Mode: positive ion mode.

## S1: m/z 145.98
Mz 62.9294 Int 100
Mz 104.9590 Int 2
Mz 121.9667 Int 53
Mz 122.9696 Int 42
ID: Likely inorganic or metal-containing ion. Retention time: 67 s.

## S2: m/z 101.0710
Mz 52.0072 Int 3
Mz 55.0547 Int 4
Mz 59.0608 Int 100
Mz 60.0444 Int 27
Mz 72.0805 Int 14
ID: Fragments with one fitting formula: 60.0444 C2H6NO+, 59.0608 C2H7N2+. Retention time: 159 s.

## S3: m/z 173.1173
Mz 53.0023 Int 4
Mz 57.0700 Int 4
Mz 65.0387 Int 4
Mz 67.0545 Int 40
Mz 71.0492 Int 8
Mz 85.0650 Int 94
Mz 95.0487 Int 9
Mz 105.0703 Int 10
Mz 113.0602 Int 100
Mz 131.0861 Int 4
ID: Fragments with one fitting formula: 113.0602 C6H9O2+, 85.0650 C5H9O+, 71.0492 C4H7O+, 67.0545 C5H7+. Retention time: 222 s.

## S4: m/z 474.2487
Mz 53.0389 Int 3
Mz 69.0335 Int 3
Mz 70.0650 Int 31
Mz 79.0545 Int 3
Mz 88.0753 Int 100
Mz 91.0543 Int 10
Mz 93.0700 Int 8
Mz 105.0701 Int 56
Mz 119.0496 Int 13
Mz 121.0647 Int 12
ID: Fragments with one fitting formula: 121.0647 C8H9O+, 105.0701 C8H9+, 93.0700 C7H9+, 91.0543 C7H7+, 88.0753 C4H10NO+, 70.0650 C4H8N+. Retention time: 225 s.

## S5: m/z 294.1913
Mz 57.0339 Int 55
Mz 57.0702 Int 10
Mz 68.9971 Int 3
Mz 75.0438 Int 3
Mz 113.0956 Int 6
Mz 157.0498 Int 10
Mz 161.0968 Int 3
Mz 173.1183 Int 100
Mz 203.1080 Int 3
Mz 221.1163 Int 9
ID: Fragments with one fitting formula: 57.0702 C4H9+, 57.0339 C3H5O+. Retention time: 229 s.

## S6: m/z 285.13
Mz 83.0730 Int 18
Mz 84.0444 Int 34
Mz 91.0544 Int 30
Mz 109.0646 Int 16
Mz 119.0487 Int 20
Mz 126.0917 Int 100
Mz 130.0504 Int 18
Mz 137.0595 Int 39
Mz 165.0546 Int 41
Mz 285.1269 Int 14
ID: Fragments with one fitting formula: 109.0646 C7H9O+, 91.0544 C7H7+, 84.0444 C4H6NO+. Retention time: 231 s.

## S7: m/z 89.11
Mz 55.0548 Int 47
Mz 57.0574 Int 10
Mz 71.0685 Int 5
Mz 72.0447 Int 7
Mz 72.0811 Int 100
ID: Not annotated. Retention time: 233 s.

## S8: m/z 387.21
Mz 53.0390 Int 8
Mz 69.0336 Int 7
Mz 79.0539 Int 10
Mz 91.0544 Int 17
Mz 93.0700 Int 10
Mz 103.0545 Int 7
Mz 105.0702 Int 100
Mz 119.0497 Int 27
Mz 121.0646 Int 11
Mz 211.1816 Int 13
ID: Fragments with one fitting formula: 121.0646 C8H9O+, 105.0702 C8H9+, 103.0545 C8H7+, 93.0700 C7H9+, 91.0544 C7H7+, 79.0539 C6H7+, 69.0336 C4H5O+, 53.0390 C4H5+. Retention time: 241 s.

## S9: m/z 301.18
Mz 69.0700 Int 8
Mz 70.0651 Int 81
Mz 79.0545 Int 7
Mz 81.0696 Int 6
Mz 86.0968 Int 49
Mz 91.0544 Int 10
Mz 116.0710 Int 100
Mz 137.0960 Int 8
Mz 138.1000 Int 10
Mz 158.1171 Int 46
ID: Fragments with one fitting formula: 137.0960 C9H13O+, 91.0544 C7H7+, 86.0968 C5H12N+, 81.0696 C6H9+, 79.0545 C6H7+, 70.0651 C4H8N+, 69.0700 C5H9+. Retention time: 243 s.

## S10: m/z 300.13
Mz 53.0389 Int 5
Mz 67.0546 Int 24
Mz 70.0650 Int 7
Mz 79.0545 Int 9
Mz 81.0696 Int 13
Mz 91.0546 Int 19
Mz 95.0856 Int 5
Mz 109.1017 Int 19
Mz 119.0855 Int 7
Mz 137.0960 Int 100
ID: Fragments with one fitting formula: 137.0960 C9H13O+, 119.0855 C9H11+, 91.0546 C7H7+, 81.0696 C6H9+, 79.0545 C6H7+, 70.0650 C4H8N+, 67.0546 C5H7+. Retention time: 243 s.

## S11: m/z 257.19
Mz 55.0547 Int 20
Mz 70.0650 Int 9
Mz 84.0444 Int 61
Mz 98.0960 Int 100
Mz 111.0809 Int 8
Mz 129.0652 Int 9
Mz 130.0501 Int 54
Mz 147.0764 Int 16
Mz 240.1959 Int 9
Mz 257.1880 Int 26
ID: Fragments with one fitting formula: 111.0809 C7H11O+. Retention time: 248 s.

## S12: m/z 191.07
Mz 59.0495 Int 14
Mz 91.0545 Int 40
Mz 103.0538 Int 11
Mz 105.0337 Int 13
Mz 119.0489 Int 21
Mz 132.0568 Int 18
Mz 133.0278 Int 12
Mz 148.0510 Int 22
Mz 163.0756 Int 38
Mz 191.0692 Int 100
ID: Fragments with one fitting formula: 119.0489 C8H7O+, 103.0538 C8H7+, 91.0545 C7H7+, 59.0495 C3H7O+. Retention time: 249 s.

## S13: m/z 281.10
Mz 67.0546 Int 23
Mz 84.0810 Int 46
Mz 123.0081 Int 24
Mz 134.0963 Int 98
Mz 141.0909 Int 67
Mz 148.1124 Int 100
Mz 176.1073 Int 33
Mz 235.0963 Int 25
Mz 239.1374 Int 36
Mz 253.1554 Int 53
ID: Fragments with one fitting formula: 141.0909 C8H13O2+, 134.0963 C9H12N+, 84.0810 C5H10N+, 67.0546 C5H7+. Retention time: 250 s.

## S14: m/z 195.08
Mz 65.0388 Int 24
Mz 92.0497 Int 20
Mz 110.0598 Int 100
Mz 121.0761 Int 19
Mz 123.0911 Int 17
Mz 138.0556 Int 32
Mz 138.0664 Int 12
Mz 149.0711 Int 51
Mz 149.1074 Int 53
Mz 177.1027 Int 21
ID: Fragments with one fitting formula: 65.0388 C5H5+. Retention time: 257 s.

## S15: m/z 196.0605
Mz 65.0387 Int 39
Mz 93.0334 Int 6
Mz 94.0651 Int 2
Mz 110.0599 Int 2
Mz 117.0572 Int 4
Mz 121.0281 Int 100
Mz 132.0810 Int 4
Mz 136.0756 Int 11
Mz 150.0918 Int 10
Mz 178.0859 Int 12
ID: Fragments with one fitting formula: 136.0756 C8H10NO+, 121.0281 C7H5O2+, 93.0334 C6H5O+, 65.0387 C5H5+. Retention time: 259 s.

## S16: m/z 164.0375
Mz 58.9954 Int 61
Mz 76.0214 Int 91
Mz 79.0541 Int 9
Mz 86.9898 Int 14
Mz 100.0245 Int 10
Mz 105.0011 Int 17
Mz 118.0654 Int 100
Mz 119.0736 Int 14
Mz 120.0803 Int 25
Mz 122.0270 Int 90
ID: No confident match or formula. Retention time: 259 s.

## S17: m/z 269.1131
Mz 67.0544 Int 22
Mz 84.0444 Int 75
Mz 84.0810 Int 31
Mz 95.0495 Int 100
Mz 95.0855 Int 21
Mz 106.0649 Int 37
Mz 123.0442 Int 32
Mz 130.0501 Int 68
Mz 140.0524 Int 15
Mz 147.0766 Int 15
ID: Fragments with one fitting formula: 147.0766 C5H11N2O3+, 130.0501 C5H8NO3+, 123.0442 C7H7O2+, 106.0649 C7H8N+, 95.0855 C7H11+, 95.0495 C6H7O+, 84.0810 C5H10N+, 84.0444 C4H6NO+, 67.0544 C5H7+. Retention time: 260 s.

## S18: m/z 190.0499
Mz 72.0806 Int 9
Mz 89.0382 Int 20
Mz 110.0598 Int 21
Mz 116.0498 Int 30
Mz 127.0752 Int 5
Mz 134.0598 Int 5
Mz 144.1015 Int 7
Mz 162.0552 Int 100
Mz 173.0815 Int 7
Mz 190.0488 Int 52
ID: Fragments with one fitting formula: 127.0752 C7H11O2+, 116.0498 C8H6N+, 110.0598 C6H8NO+, 89.0382 C7H5+. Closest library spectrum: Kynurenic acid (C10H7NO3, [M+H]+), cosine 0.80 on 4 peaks; too weak to name it. Retention time: 267 s.

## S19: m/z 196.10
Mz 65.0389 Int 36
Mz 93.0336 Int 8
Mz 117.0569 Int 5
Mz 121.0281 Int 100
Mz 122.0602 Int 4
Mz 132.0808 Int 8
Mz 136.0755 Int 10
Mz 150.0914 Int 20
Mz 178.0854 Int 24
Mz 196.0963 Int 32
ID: No confident match or formula. Retention time: 268 s.

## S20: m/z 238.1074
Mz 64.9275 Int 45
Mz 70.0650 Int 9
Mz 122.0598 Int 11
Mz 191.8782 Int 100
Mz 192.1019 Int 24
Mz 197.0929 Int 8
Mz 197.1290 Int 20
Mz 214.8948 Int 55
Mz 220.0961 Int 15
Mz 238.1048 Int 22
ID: Fragments with one fitting formula: 122.0598 C7H8NO+, 70.0650 C4H8N+. Retention time: 269 s.

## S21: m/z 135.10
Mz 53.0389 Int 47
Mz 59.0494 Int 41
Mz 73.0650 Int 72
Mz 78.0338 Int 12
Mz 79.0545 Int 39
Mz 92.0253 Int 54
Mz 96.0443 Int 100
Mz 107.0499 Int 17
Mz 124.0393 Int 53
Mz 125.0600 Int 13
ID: Fragments with one fitting formula: 73.0650 C4H9O+, 59.0494 C3H7O+. Retention time: 270 s.

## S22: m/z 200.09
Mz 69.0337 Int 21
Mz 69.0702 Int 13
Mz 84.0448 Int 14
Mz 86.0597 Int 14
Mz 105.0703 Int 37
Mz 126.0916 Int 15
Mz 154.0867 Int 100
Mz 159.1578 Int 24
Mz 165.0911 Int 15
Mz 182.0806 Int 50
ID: Fragments with one fitting formula: 126.0916 C7H12NO+, 86.0597 C4H8NO+, 69.0702 C5H9+, 69.0337 C4H5O+. Retention time: 276 s.

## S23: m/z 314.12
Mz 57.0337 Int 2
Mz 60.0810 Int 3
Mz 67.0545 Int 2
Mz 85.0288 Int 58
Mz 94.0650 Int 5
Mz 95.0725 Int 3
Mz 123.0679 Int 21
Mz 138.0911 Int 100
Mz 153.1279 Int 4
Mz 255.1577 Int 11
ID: Fragments with one fitting formula: 138.0911 C8H12NO+, 85.0288 C4H5O2+. Retention time: 278 s.

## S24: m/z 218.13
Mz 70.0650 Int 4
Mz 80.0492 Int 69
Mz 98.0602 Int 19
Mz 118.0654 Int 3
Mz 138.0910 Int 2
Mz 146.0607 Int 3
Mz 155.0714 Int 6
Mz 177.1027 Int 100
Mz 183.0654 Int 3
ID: Fragments with one fitting formula: 98.0602 C5H8NO+, 80.0492 C5H6N+. Retention time: 278 s.

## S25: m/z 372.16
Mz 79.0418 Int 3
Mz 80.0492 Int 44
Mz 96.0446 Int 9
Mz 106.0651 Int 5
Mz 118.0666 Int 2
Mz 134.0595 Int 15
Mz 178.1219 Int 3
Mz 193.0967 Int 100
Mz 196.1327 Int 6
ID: Fragments with one fitting formula: 96.0446 C5H6NO+, 80.0492 C5H6N+. Retention time: 282 s.

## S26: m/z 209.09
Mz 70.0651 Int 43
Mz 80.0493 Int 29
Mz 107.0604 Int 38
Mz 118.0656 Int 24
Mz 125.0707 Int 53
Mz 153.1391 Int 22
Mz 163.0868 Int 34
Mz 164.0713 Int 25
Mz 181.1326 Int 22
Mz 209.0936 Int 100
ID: Fragments with one fitting formula: 125.0707 C6H9N2O+, 80.0493 C5H6N+, 70.0651 C4H8N+. Retention time: 283 s.

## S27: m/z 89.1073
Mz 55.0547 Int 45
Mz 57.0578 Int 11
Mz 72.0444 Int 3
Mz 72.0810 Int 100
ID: Fragments with one fitting formula: 72.0810 C4H10N+. Retention time: 285 s.

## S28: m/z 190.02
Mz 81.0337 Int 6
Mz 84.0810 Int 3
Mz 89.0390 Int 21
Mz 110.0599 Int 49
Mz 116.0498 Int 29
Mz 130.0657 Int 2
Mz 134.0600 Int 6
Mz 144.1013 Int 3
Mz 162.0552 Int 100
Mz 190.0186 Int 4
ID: Fragments with one fitting formula: 116.0498 C8H6N+. Retention time: 287 s.

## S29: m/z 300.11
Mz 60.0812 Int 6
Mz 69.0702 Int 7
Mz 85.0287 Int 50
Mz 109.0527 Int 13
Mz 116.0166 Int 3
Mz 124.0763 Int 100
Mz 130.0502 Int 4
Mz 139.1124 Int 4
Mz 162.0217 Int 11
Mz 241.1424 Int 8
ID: Fragments with one fitting formula: 85.0287 C4H5O2+, 69.0702 C5H9+, 60.0812 C3H10N+. Retention time: 300 s.

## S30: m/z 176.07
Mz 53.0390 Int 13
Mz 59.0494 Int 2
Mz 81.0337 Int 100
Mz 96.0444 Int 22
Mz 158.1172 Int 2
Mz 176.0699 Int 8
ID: Fragments with one fitting formula: 96.0444 C5H6NO+, 81.0337 C5H5O+, 53.0390 C4H5+. Retention time: 303 s.

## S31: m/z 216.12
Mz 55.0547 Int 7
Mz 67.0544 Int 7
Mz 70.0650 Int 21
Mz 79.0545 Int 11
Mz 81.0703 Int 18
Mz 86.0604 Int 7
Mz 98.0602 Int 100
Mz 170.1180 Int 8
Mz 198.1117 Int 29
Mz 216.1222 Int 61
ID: Unknown. Retention time: 304 s.

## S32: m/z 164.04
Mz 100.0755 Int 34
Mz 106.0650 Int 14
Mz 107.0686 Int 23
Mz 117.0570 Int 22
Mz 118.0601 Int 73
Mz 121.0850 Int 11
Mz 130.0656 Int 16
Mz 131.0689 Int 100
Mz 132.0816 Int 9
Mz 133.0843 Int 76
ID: No annotation. Retention time: 304 s.

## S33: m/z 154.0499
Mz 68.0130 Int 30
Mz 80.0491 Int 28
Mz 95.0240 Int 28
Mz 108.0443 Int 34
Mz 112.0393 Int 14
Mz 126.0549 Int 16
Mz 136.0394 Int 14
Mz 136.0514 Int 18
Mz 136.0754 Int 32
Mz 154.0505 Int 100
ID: Fragments with one fitting formula: 126.0549 C6H8NO2+, 112.0393 C5H6NO2+, 108.0443 C6H6NO+, 95.0240 C4H3N2O+, 80.0491 C5H6N+, 68.0130 C3H2NO+. Retention time: 306 s.

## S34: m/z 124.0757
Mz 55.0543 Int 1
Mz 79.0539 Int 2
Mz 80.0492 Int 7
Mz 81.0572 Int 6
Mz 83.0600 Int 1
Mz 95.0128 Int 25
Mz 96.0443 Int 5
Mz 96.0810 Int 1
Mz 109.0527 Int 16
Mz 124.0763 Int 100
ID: Fragments with one fitting formula: 96.0810 C6H10N+, 96.0443 C5H6NO+, 80.0492 C5H6N+, 79.0539 C6H7+. Retention time: 317 s.

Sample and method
Species: Homo sapiens
MS platform: Q Exactive
Clinical group: resistant hypertension patients
Smoking: Smoker
Method: pHILIC, Q Exactive, positive mode MS/MS
Extract: chloroform/methanol/water (1:3:1)
Material: urine
Project: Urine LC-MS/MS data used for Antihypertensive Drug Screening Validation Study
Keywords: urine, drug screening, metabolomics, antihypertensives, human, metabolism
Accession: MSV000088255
